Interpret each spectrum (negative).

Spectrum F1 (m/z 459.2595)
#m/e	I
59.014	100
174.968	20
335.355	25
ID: Ion formula probably C23H39O9-. This scan alone may not settle the call. Estimated probability 0.71. The spectrum may be mixed. tR 543 s. Collision energy 30.
Assigned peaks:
59.014 C2H3O2-

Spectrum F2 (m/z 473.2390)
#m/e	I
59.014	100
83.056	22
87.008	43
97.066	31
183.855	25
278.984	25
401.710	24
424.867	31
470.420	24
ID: Ion formula probably C23H37O10-. This scan alone may not settle the call. Estimated probability 0.71. The spectrum may be mixed. tR 543 s. Collision energy 30.
Assigned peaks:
97.066 C6H9O-
87.008 C3H3O3-
59.014 C2H3O2-

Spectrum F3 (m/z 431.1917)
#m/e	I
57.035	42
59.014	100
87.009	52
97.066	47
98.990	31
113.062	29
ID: Ion formula probably C20H31O10-. Estimated probability 0.83. The spectrum may be mixed. tR 543 s. Collision energy 30.
Assigned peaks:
97.066 C6H9O-
87.009 C3H3O3-
59.014 C2H3O2-
57.035 C3H5O-

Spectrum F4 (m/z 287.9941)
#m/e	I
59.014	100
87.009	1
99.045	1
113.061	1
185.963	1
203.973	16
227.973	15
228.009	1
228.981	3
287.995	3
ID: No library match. Tentative formulas, best first: C8H8N3O5P2- (score 0.67, explains 92%); C6H11NO8PS- (score 0.29, explains 96%). The first would be C8H9N3O5P2 as [M-H]-. If C8H8N3O5P2-: fragment formulas: 227.973 C6H4N3O3P2-, 203.973 C4H4N3O3P2-, 59.014 C2H3O2-. Neutral losses: C2H4O2 to 227.973. tR 544 s. Collision energy 30.

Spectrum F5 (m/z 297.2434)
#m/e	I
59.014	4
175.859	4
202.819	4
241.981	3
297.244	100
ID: Ion formula C18H33O3-; adduct and structure open. tR 544 s. Collision energy 30.

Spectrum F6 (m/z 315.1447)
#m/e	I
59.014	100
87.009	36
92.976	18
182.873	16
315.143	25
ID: Ion formula C15H23O7-; adduct and structure open. This scan alone may not settle the call. Estimated probability 0.90. tR 544 s. Collision energy 30.
Assigned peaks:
315.143 C15H23O7- precursor
87.009 C3H3O3-
59.014 C2H3O2-

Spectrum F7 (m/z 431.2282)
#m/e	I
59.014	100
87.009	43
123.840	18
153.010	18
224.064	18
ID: Ion formula C21H35O9-; adduct and structure open. This scan alone may not settle the call. Estimated probability 0.96. tR 544 s. Collision energy 30.
Assigned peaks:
87.009 C3H3O3-
59.014 C2H3O2-

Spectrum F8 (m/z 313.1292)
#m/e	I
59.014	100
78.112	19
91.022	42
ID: Ion formula probably C15H21O7-. This scan alone may not settle the call. Estimated probability 0.83. The spectrum may be mixed. tR 544 s. Collision energy 30.
Assigned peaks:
59.014 C2H3O2-

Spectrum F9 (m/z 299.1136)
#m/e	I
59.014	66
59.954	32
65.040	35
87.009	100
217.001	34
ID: Ion formula probably C14H19O7-. Estimated probability 0.64. The spectrum may be mixed. tR 544 s. Collision energy 30.
Assigned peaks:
87.009 C3H3O3-
65.040 C5H5-
59.014 C2H3O2-

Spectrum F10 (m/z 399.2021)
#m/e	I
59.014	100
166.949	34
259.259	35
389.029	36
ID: Ion formula probably C20H31O8-. Much of the strong signal is not assigned to this ion. The spectrum may be mixed. tR 544 s. Collision energy 30.

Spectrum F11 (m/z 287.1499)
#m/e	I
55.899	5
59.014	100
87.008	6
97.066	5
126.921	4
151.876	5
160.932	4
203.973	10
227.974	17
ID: Ion formula probably C14H23O6-. Estimated probability 0.57. The spectrum may be mixed. tR 544 s. Collision energy 30.
Assigned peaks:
97.066 C6H9O- (C8H14O5 lost)
87.008 C3H3O3-
59.014 C2H3O2-

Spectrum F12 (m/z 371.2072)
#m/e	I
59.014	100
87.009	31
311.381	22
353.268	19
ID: Ion formula probably C19H31O7-. Estimated probability 0.62. The spectrum may be mixed. tR 545 s. Collision energy 30.
Assigned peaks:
87.009 C3H3O3-
59.014 C2H3O2-

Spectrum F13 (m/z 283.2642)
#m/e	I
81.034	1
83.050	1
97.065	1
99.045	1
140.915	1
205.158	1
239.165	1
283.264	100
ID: Ion formula C18H35O2-; adduct and structure open. This scan alone may not settle the call. Estimated probability 0.94. tR 545 s. Collision energy 30.
Assigned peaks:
283.264 C18H35O2- precursor
99.045 C5H7O2- (C13H28 lost)
97.065 C6H9O- (C12H26O lost)
83.050 C5H7O-
81.034 C5H5O-

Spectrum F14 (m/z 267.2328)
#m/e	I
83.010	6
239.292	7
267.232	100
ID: Ion formula probably C17H31O2-. This scan alone may not settle the call. tR 545 s. Collision energy 30.

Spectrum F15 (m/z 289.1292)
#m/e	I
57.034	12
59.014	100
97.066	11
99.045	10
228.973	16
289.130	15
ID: Ion formula C13H21O7-; adduct and structure open. This scan alone may not settle the call. Estimated probability 0.92. The spectrum may be mixed. tR 545 s. Collision energy 30.
Assigned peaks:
289.130 C13H21O7- precursor
99.045 C5H7O2- (C8H14O5 lost)
97.066 C6H9O- (C7H12O6 lost)
59.014 C2H3O2-
57.034 C3H5O-

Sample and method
Sample origin: Caenorhabditis elegans
MS platform: Thermo Orbitrap ID-X Tribrid
Genotype: wild type
Material: whole worms (day 1 adults)
Time: day 1 adult
Method: negative mode lipidomics, C18
Medium: NGM plates with OP50, 51 mM NaCl
Sample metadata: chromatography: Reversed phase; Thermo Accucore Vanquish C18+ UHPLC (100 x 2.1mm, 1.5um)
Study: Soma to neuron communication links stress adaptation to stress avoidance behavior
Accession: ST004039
